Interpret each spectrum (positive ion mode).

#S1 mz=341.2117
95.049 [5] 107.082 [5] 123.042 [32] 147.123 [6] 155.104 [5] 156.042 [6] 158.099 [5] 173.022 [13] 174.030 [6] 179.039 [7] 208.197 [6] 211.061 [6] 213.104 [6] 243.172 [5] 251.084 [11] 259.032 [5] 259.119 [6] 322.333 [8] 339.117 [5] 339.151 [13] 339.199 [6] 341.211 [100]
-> Tentative composition C22H29O3+. This scan alone may not settle the call. It comes off at 8.2 min.

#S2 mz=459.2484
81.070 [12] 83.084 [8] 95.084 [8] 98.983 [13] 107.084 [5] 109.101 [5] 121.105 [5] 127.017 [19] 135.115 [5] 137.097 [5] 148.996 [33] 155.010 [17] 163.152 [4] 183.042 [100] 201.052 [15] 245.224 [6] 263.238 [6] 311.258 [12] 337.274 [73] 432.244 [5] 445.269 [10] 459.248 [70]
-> Tentative composition C21H41NaO7P+. This scan alone may not settle the call. It comes off at 8.2 min.
Candidates for C21H41O7P [M+Na]+, with the chance of each: CCCCCCC=CCCCCCCCC(=O)OCC(O)COP(=O)(O)OCC (in silico) (0.07); CCCCCCC=CCCCCCCCC(=O)OCC(O)COP(=O)(OC)OC (in silico) (0.03); not listed (0.90)
Annotated peaks: m/z 459.248 C21H41NaO7P+ precursor; m/z 311.258 C19H35O3+ loss of C2H6NaO4P; m/z 245.224 C18H29+; m/z 148.996 C2H7NaO4P+; m/z 109.101 C8H13+; m/z 95.084 C7H11+; m/z 81.070 C6H9+

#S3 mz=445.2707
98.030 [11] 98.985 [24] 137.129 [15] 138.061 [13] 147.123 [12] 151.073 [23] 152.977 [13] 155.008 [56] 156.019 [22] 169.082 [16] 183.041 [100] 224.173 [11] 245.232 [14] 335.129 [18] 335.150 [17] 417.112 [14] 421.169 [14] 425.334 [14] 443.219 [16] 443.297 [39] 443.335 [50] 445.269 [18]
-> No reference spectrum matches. Formula: undetermined. By mass alone: 147.123 C5H15N4O+. It comes off at 8.3 min.

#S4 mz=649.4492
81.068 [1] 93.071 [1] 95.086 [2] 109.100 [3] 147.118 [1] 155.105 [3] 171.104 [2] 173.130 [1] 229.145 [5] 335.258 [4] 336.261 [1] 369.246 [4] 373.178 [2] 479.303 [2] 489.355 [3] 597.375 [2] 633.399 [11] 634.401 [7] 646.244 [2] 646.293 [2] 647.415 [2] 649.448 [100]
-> Tentative composition C32H66NaO11+. Another ion of the same compound would help confirm this. It comes off at 8.3 min.

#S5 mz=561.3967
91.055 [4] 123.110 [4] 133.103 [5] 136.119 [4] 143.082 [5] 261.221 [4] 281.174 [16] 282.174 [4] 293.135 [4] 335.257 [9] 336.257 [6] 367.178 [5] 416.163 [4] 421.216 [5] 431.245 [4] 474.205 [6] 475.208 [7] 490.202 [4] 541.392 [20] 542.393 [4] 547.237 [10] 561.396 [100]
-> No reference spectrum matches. Formula: undetermined. It comes off at 8.3 min.

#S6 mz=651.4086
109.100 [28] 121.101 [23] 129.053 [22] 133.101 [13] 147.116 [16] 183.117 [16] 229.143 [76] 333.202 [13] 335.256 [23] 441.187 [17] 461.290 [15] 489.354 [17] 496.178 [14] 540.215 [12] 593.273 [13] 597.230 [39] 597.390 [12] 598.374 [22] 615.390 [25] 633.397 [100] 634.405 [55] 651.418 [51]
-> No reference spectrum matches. Formula: undetermined. Precursor loses H2O to 633.397, C6H10O5 to 489.354. By mass alone: 147.116 C11H15+, 133.101 C10H13+, 121.101 C9H13+. It comes off at 8.4 min.

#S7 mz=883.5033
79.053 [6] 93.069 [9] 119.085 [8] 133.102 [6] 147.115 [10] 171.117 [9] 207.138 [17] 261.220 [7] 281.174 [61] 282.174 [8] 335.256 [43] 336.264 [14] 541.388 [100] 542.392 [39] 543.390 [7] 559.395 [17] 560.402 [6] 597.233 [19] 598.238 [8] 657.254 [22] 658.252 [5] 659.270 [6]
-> C46H75O16+; most likely C46H74O16 as [M+H]+. No structure assigned. It comes off at 8.4 min.
Annotated peaks: m/z 597.233 C25H41O16+; m/z 559.395 C34H55O6+; m/z 336.264 C21H36O3+•; m/z 335.256 C21H35O3+; m/z 281.174 C16H25O4+; m/z 261.220 C18H29O+; m/z 207.138 C13H19O2+; m/z 147.115 C11H15+; m/z 119.085 C9H11+; m/z 93.069 C7H9+; m/z 79.053 C6H7+

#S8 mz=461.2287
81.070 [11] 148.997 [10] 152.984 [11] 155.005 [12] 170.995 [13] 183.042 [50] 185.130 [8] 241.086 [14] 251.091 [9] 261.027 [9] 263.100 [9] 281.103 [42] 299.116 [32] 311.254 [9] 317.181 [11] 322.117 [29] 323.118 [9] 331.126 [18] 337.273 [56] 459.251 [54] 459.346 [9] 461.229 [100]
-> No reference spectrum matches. Formula: undetermined. By mass alone: 81.070 C6H9+. It comes off at 8.4 min.

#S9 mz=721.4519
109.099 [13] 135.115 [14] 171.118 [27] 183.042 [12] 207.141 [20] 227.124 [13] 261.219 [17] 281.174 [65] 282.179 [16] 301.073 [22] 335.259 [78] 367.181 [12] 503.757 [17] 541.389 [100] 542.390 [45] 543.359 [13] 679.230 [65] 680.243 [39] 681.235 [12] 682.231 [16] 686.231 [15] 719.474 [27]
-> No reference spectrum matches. Formula: undetermined. Precursor loses C6H12O6 to 541.389. It comes off at 8.4 min.

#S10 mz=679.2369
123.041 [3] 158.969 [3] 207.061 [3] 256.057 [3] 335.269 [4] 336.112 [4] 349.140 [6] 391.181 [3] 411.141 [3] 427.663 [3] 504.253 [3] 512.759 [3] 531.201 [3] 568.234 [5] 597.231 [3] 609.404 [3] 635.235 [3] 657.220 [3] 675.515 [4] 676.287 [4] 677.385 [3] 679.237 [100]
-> Tentative composition C35H36N4NaO9+. Another ion of the same compound would help confirm this. It comes off at 8.4 min.
Annotated peaks: m/z 679.237 C35H36N4NaO9+ precursor; m/z 504.253 C34H34NO3+ loss of CH2N3NaO6; m/z 336.112 C22H14N3O+; m/z 256.057 C12H11NNaO4+; m/z 123.041 C5H8NaO2+

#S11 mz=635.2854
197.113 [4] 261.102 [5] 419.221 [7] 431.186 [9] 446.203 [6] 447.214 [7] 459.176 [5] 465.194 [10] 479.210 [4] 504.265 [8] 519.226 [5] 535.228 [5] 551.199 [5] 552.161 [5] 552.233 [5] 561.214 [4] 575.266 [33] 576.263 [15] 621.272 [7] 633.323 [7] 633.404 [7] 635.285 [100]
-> Tentative composition C37H39N4O6+. Another ion of the same compound would help confirm this. It comes off at 8.4 min.
Annotated peaks: m/z 635.285 C37H39N4O6+ precursor; m/z 576.263 C36H36N2O5+•; m/z 561.214 C33H29N4O5+ loss of C4H10O; m/z 552.233 C34H34NO6+ loss of C3H5N3; m/z 551.199 C32H29N3O6+•; m/z 535.228 C32H31N4O4+ loss of C5H8O2; m/z 519.226 C33H31N2O4+ loss of C4H8N2O2; m/z 504.265 C33H34N3O2+ loss of C4H5NO4; m/z 479.210 C34H27N2O+ loss of C3H12N2O5; m/z 446.203 C26H28N3O4+ loss of C11H11NO2; m/z 261.102 C17H13N2O+; m/z 197.113 C6H17N2O5+

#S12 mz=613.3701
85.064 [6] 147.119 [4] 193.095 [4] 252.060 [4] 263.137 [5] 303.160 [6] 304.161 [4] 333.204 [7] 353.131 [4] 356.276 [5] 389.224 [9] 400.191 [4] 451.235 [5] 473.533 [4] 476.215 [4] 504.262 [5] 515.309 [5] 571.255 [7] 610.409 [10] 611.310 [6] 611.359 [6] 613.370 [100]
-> Ion formula C34H54NaO8+; adduct and structure open. This scan alone may not settle the call. It comes off at 8.4 min.

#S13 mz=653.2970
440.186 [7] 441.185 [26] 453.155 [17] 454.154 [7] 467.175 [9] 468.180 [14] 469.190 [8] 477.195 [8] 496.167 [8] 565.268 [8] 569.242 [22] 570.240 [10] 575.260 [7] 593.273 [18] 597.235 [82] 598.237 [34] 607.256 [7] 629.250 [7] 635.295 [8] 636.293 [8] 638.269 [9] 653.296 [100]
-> C37H41N4O7+; most likely C37H40N4O7 as [M+H]+. No structure assigned. It comes off at 8.4 min.
Annotated peaks: m/z 653.296 C37H41N4O7+ precursor; m/z 638.269 C36H38N4O7+•; m/z 597.235 C33H33N4O7+ loss of C4H8; m/z 593.273 C35H37N4O5+ loss of C2H4O2; m/z 575.260 C35H35N4O4+ loss of C2H6O3; m/z 570.240 C32H34N4O6+•; m/z 565.268 C35H37N2O5+ loss of C2H4N2O2; m/z 477.195 C34H25N2O+ loss of C3H16N2O6; m/z 468.180 C29H26NO5+ loss of C8H15N3O2; m/z 453.155 C26H21N4O4+; m/z 441.185 C32H25O2+

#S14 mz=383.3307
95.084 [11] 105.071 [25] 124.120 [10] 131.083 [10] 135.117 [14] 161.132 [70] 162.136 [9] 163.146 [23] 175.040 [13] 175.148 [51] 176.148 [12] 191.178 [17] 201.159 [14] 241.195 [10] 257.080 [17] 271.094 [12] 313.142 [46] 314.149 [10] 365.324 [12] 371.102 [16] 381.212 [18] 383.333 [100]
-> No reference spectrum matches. Formula: undetermined. By mass alone: 161.132 C12H17+, 95.084 C7H11+. It comes off at 8.4 min.

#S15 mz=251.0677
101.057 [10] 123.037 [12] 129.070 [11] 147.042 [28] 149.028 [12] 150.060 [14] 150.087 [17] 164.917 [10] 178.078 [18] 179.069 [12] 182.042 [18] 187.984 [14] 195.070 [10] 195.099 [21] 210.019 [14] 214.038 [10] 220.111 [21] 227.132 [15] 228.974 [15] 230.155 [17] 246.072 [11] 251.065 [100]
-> Tentative composition C14H12NaO3+. This scan alone may not settle the call. Much of the strong signal is not assigned to this ion. It comes off at 8.5 min.

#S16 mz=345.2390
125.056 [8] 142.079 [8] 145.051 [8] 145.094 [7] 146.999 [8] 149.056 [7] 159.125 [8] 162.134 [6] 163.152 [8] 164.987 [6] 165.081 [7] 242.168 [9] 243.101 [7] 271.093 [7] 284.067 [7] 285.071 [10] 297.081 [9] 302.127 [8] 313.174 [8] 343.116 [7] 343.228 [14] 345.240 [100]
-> Tentative composition C20H34NaO3+. This scan alone may not settle the call. It comes off at 8.5 min.

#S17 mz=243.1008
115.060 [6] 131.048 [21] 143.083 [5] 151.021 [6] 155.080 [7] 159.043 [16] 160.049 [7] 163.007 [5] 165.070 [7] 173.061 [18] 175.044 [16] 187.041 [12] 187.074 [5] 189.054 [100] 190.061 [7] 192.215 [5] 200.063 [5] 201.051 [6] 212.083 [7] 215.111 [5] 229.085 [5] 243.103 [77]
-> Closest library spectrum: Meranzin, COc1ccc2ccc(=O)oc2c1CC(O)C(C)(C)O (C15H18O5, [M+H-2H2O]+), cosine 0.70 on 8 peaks; too weak to name it. Tentative formulas, best first: C15H15O3+ 0.95. Assuming C15H15O3+: fragment formulas: 229.085 C14H13O3+, 189.054 C11H9O3+, 187.074 C12H11O2+, 165.070 C13H9+, 159.043 C10H7O2+, 131.048 C9H7O+. It comes off at 8.5 min.

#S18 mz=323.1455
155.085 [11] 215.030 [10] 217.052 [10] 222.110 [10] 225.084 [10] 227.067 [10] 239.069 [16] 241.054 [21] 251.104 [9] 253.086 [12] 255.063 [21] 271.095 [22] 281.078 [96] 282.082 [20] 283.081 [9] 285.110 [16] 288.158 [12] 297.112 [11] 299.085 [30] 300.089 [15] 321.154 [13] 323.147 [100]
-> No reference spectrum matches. Formula: undetermined. By mass alone: 155.085 C12H11+. It comes off at 8.5 min.

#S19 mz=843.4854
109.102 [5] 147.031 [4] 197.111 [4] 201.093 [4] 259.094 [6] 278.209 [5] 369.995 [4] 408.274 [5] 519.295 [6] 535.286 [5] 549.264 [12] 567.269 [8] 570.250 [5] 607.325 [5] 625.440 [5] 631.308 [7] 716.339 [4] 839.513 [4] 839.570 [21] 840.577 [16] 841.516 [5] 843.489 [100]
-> Tentative composition C45H72NaO13+. This scan alone may not settle the call. It comes off at 8.5 min.

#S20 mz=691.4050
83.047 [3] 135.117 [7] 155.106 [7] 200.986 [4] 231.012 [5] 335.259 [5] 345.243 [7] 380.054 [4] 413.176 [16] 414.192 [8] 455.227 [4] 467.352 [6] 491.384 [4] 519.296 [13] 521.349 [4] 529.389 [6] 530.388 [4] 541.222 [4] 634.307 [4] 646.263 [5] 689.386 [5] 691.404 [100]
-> Tentative composition C36H60NaO11+. This scan alone may not settle the call. It comes off at 8.6 min.

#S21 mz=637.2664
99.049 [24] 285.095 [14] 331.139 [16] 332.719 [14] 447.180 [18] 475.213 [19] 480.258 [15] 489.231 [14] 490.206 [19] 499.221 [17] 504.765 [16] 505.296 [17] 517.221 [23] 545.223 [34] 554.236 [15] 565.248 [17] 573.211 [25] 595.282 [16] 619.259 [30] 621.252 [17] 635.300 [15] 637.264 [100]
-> Tentative composition C36H37N4O7+. This scan alone may not settle the call. It comes off at 8.6 min.
Annotated peaks: m/z 573.211 C34H29N4O5+ loss of C2H8O2; m/z 554.236 C33H34N2O6+•; m/z 545.223 C31H33N2O7+ loss of C5H4N2; m/z 505.296 C33H37N4O+ loss of C3O6; m/z 490.206 C28H30N2O6+•; m/z 331.139 C16H19N4O4+; m/z 285.095 C13H17O7+

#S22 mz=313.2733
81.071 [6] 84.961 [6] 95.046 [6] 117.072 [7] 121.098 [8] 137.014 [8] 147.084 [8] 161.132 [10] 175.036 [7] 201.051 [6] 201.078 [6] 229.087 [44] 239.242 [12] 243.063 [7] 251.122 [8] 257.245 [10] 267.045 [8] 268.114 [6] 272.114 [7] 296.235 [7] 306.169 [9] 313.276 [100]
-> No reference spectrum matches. Formula: undetermined. It comes off at 8.6 min.

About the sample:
Organism or sample type: Citrus sinensis
Mass spectrometer: maXis 4G
Preparation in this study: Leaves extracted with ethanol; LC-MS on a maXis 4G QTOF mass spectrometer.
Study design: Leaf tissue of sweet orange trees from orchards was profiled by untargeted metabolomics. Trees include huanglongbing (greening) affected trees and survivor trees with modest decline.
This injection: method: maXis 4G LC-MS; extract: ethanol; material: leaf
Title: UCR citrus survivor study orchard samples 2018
